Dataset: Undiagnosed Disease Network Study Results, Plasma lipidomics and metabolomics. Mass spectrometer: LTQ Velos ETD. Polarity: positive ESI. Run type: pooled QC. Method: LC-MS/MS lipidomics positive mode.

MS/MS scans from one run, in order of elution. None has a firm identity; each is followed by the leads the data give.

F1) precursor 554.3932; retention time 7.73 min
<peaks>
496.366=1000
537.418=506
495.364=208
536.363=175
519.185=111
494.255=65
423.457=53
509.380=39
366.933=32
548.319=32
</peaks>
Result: Best ion formula, uncertain: C26H57N3O7P+. A better scan would help confirm this.

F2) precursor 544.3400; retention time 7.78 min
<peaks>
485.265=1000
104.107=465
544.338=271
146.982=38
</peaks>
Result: Likely the lipid LPC 20:4 (C28H50NO7P, [M+H]+).
Peak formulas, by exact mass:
544.338 = C28H51NO7P+ (precursor)
485.265 = C25H42O7P+ loss of C3H9N
104.107 = C5H14NO+

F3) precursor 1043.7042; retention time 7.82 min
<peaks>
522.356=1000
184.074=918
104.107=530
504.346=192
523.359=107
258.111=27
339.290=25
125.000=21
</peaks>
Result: Composition C52H105N2O14P2+; not identified further. Likely class: Glycerophospholipids.
Peak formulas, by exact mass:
184.074 = C5H15NO4P+
104.107 = C5H14NO+

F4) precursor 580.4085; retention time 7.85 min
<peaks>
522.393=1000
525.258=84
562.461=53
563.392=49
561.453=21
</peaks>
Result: Best ion formula, uncertain: C28H59N3O7P+. A better scan would help confirm this.
Peak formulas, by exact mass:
522.393 = C27H57NO6P+ loss of CH2N2O

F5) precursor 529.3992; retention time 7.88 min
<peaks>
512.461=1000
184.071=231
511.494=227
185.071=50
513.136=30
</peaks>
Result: Best ion formula, uncertain: C32H53N2O4+. A better scan would help confirm this. Some main peaks are unassigned, so the spectrum may be mixed.

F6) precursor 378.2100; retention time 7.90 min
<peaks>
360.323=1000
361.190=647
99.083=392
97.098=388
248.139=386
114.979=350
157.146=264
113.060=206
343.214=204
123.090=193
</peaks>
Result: Small ions: 113.060 C6H9O2+.

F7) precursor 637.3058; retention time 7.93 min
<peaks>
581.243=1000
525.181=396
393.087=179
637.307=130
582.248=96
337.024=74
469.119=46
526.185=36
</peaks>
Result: Best ion formula, uncertain: C33H51O8P2+.
Peak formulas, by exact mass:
637.307 = C33H51O8P2+ (precursor)
581.243 = C29H43O8P2+ loss of C4H8
525.181 = C25H35O8P2+
469.119 = C21H27O8P2+
393.087 = C15H23O8P2+
337.024 = C11H15O8P2+
Ranked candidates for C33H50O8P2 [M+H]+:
CC(C)(C)c1ccc(OP2(=O)OCC3(CO2)COP(=O)(Oc2ccc(C(C)(C)C)cc2C(C)(C)C)OC3)c(C(C)(C)C)c1: 0.47
something else: 0.53

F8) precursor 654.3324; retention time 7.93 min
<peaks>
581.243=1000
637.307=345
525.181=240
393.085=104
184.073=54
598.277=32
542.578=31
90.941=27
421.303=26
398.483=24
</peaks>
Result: Best ion formula, uncertain: C33H54NO8P2+.
Peak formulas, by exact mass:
637.307 = C33H51O8P2+ loss of NH3
581.243 = C29H43O8P2+ loss of C4H11N
525.181 = C25H35O8P2+
393.085 = C15H23O8P2+
184.073 = C5H15NO4P+
Ranked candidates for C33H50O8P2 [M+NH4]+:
CC(C)(C)c1ccc(OP2(=O)OCC3(CO2)COP(=O)(Oc2ccc(C(C)(C)C)cc2C(C)(C)C)OC3)c(C(C)(C)C)c1: 0.33
something else: 0.67
